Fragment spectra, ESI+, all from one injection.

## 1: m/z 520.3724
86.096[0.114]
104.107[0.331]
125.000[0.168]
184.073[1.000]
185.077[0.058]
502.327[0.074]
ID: Fragments with one fitting formula: 104.107 C5H14NO+, 86.096 C5H12N+. Commonly read as 104.107 (choline), though other structures fit. Formula: undetermined. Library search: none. tR 13.5 min.

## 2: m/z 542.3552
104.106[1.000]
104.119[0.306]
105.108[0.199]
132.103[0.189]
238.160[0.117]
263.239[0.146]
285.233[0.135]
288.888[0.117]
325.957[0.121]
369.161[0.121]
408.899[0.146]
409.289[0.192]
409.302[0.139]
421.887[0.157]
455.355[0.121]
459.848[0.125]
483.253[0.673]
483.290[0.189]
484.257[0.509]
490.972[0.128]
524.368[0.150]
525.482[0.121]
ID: Fragments with one fitting formula: 104.119 C4H14N3+, 104.106 C5H14NO+. Commonly read as 104.106 (choline), though other structures fit. Formula: undetermined. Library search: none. tR 13.6 min.

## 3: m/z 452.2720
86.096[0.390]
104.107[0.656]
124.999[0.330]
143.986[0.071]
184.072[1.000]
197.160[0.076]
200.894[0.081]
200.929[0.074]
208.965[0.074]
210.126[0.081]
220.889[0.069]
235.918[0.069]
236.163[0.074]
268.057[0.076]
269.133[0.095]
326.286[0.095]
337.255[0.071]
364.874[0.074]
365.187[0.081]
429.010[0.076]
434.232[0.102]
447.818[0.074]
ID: Fragments with one fitting formula: 104.107 C5H14NO+, 86.096 C5H12N+. Commonly read as 104.107 (choline), though other structures fit. Formula: undetermined. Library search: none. tR 13.6 min.

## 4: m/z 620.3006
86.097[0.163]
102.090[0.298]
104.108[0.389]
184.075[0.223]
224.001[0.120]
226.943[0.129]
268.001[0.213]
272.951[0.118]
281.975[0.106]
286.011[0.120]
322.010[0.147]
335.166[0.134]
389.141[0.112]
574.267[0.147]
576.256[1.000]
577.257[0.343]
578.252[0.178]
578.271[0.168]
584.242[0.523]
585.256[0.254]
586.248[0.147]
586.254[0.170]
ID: Precursor loses H2O + NH3 to 585.256, C3H6 to 578.252. Fragments with one fitting formula: 104.108 C5H14NO+, 86.097 C5H12N+. Commonly read as 104.108 (choline), though other structures fit. Formula: undetermined. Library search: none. tR 13.6 min.

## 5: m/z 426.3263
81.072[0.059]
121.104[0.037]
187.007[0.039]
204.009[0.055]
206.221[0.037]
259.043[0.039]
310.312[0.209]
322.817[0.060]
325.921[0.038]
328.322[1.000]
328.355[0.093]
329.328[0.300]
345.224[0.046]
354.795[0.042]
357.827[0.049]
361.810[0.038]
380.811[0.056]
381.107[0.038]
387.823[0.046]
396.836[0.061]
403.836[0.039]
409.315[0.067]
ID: Ion formula probably C24H44NO5+. Confidence 0.69. tR 13.6 min.
Ranked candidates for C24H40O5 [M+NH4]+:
- 0.10 Muricholic acid, CC(CCC(=O)O)C1CCC2C3C(O)C(O)C4CC(O)CCC4(C)C3CCC12C
- 0.90 not listed
Peak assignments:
- 328.322 = C20H42NO2+
- 310.312 = C20H40NO+

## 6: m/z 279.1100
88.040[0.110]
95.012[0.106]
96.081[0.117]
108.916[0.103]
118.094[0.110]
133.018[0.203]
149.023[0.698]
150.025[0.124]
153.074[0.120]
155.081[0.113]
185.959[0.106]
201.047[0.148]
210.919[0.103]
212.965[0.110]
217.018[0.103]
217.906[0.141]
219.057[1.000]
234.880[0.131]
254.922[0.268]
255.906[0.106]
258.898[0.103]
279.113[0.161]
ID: Fragments with one fitting formula: 96.081 C6H10N+, 88.040 C3H6NO2+. Formula: undetermined. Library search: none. tR 13.6 min.

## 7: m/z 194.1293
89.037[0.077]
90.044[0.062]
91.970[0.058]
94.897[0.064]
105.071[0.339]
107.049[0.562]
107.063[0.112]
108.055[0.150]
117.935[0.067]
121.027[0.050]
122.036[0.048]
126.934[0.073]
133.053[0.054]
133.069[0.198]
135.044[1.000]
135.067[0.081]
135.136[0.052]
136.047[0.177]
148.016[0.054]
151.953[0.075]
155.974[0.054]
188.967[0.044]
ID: Ranked ion formulas (unconfirmed): C10H16N3O+ 0.09. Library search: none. tR 13.6 min.

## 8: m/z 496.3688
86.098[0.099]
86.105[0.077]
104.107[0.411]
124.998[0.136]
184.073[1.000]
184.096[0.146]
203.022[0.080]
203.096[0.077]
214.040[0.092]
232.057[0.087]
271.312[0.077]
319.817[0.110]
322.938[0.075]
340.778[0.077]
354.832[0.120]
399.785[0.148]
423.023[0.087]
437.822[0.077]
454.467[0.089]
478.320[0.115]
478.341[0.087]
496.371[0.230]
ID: Fragments with one fitting formula: 104.107 C5H14NO+, 86.098 C5H12N+. Commonly read as 104.107 (choline), though other structures fit. Formula: undetermined. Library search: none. tR 13.8 min.

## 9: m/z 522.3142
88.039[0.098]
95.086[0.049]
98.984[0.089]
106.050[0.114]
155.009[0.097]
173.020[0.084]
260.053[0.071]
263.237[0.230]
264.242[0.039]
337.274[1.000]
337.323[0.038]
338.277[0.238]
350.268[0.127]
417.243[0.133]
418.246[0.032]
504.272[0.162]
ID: Fragments with one fitting formula: 106.050 C3H8NO3+, 88.039 C3H6NO2+. Formula: undetermined. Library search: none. tR 14.0 min.

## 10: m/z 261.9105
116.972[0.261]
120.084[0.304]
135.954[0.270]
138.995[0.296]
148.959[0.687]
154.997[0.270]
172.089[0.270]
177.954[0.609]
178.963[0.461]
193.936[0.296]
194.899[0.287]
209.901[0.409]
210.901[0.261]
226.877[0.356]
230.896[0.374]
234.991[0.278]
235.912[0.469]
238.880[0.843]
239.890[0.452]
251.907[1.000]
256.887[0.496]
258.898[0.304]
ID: Formula: undetermined. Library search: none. tR 14.0 min.

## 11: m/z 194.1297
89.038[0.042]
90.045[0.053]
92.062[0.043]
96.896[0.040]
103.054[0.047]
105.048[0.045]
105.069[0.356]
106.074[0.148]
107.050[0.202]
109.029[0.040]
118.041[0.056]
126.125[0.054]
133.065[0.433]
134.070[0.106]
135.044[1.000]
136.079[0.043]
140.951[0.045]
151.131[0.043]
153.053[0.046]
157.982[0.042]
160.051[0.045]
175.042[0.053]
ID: Ranked ion formulas (unconfirmed): C10H16N3O+ 0.36. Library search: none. tR 14.2 min.

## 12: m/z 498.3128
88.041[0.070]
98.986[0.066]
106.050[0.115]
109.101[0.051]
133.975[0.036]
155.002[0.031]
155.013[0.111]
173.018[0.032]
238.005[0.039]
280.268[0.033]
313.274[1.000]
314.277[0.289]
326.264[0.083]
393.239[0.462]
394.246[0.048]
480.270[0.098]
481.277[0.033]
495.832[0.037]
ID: Fragments with one fitting formula: 106.050 C3H8NO3+, 88.041 C3H6NO2+. Formula: undetermined. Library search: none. tR 14.5 min.

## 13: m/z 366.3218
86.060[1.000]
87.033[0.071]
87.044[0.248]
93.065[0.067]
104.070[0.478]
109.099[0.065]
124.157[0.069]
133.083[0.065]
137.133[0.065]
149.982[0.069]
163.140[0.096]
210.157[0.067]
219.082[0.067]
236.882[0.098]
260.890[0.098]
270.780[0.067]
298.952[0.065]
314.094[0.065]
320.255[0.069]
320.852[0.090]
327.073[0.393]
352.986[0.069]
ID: Fragments with one fitting formula: 104.070 C4H10NO2+, 87.044 C4H7O2+, 86.060 C4H8NO+. Formula: undetermined. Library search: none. tR 14.6 min.

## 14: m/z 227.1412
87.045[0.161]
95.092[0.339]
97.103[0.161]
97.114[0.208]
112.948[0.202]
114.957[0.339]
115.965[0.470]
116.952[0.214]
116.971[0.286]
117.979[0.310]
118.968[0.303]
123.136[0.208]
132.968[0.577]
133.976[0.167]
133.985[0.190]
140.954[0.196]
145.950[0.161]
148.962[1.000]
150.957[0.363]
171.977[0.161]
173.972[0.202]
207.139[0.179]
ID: Fragments with one fitting formula: 97.103 C7H13+, 87.045 C4H7O2+. Formula: undetermined. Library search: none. tR 14.6 min.

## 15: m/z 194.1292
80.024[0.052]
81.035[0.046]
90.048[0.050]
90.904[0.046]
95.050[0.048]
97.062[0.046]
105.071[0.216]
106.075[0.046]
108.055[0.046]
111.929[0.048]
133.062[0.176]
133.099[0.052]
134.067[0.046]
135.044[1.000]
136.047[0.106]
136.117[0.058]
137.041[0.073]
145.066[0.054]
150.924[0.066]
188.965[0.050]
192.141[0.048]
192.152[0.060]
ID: Ion formula probably C10H16N3O+. This spectrum alone may not be enough to confirm it. tR 14.7 min.
